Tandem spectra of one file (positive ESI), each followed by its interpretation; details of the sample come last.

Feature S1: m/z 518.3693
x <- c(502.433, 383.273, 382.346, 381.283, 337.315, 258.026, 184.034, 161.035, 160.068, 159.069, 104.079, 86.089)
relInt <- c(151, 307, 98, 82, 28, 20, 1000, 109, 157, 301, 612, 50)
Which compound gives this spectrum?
Ion formula probably C27H52NO8+. Another ion of the same compound would help confirm this. Much of the strong signal is not assigned to this ion. RT = 17.0 min

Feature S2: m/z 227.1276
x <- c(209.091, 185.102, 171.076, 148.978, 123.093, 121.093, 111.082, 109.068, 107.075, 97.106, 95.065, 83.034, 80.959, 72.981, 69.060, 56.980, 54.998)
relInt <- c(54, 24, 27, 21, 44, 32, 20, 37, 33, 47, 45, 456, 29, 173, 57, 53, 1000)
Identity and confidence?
Ion formula C12H19O4+; adduct and structure open. This scan alone may not settle the call. Much of the strong signal is not assigned to this ion. RT = 17.0 min

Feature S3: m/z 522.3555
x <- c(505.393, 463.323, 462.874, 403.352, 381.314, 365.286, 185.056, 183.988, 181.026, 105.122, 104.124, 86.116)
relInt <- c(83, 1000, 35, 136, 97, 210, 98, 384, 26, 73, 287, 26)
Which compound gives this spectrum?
Ion formula probably C26H53NO7P+. This scan alone may not settle the call. Much of the strong signal is not assigned to this ion. RT = 17.0 min

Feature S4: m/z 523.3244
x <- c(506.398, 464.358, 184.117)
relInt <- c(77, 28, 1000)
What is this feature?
Ion formula C27H48NaO8+; adduct and structure open. This scan alone may not settle the call. Much of the strong signal is not assigned to this ion. RT = 17.0 min

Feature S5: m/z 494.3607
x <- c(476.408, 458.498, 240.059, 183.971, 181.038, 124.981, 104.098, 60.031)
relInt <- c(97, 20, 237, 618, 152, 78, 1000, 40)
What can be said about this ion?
Ion formula C25H53NO6P+; adduct and structure open. This scan alone may not settle the call. RT = 17.0 min

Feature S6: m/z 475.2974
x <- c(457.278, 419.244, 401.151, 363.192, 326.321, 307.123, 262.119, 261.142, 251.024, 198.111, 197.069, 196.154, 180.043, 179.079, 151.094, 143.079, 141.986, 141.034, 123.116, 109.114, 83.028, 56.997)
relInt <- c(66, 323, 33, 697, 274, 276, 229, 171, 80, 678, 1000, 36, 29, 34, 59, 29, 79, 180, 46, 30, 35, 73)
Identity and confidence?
Ion formula C28H44O4P+; adduct and structure open. This scan alone may not settle the call. Much of the strong signal is not assigned to this ion. RT = 17.0 min

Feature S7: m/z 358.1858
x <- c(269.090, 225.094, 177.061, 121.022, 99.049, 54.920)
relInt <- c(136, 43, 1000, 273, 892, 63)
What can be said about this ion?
Ion formula probably C17H28NO7+. This scan alone may not settle the call. Much of the strong signal is not assigned to this ion. RT = 17.1 min

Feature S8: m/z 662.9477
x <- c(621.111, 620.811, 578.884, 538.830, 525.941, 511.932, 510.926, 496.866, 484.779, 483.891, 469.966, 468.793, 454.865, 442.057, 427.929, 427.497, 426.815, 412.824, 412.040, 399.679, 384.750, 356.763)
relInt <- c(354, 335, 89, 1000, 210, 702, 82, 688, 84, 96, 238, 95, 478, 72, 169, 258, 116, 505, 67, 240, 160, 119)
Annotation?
Reads as inorganic or metal-containing ion. RT = 17.1 min

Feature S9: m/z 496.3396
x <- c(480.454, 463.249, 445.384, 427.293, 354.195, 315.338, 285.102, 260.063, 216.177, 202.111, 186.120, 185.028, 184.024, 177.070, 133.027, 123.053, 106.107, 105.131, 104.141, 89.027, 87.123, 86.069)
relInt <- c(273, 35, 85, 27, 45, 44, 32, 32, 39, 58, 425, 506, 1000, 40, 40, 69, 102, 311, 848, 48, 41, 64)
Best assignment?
Ion formula C24H51NO7P+; adduct and structure open. This scan alone may not settle the call. Much of the strong signal is not assigned to this ion. RT = 17.1 min

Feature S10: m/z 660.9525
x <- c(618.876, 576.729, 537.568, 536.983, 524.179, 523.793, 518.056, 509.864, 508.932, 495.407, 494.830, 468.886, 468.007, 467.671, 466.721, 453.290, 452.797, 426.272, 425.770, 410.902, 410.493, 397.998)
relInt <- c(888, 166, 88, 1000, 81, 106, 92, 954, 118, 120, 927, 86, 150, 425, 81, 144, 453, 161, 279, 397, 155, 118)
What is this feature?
Reads as inorganic or metal-containing ion. RT = 17.1 min

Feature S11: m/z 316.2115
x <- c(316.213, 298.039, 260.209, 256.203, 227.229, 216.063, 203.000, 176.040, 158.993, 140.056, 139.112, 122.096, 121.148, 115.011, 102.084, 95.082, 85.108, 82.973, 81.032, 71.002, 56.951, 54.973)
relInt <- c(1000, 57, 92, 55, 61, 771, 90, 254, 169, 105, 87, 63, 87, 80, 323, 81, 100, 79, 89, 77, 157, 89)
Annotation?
No confident formula. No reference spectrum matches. RT = 17.1 min

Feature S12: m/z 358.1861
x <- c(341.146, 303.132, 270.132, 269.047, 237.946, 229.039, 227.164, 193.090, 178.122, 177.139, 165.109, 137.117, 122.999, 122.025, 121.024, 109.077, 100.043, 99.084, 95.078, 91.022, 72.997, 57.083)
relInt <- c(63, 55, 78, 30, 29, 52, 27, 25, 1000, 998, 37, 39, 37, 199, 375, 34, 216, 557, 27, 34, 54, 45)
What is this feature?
Ion formula probably C17H28NO7+. Much of the strong signal is not assigned to this ion. RT = 17.1 min

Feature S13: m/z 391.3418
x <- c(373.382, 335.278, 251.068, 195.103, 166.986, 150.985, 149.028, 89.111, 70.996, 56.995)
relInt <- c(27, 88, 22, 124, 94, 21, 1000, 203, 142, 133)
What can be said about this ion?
Ion formula probably C22H47O5+. This scan alone may not settle the call. Much of the strong signal is not assigned to this ion. RT = 17.1 min

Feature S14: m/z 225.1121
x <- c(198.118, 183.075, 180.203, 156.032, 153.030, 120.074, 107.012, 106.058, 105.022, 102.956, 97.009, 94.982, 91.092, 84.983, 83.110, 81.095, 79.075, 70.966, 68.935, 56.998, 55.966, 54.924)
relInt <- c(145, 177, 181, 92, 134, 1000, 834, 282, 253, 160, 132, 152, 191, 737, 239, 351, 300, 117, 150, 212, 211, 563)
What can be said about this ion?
Ion formula probably C12H17O4+. Much of the strong signal is not assigned to this ion. RT = 17.1 min

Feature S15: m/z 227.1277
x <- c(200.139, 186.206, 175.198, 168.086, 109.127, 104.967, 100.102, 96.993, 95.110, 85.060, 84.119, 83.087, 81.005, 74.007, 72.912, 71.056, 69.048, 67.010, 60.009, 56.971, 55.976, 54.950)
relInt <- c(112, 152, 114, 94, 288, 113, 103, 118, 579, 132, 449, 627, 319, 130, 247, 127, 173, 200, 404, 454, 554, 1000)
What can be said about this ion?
Ion formula probably C12H19O4+. Much of the strong signal is not assigned to this ion. RT = 17.1 min

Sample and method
Species: Homo sapiens
Mass spectrometer: Orbitrap Eclipse
Sample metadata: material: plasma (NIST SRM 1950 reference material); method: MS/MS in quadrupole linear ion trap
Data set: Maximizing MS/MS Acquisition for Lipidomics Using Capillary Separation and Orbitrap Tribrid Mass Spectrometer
